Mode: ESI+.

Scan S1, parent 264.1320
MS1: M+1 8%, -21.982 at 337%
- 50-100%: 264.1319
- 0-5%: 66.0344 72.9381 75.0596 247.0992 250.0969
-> Composition C11H19N3NaO3+; not identified further. Another ion of the same compound would help confirm this. Eluted at 0.9 min. Energy setting: 57.

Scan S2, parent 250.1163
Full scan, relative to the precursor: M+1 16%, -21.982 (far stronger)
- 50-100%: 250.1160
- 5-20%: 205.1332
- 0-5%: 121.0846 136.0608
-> Composition C10H17N3NaO3+; not identified further. Another ion of the same compound would help confirm this. Eluted at 0.9 min. Energy setting: 57.

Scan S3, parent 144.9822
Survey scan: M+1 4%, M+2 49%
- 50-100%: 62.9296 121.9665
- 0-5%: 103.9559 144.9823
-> Likely inorganic or metal-containing ion. Eluted at 0.9 min. Energy setting: 57.

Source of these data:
Mass spectrometer: Thermo Q Exactive HF hybrid Orbitrap
Medium: Brain Heart Infusion
Run type: medium control
Dose: 20 µM
Treatment: Loratadine
Material: bacterial growth medium
Study: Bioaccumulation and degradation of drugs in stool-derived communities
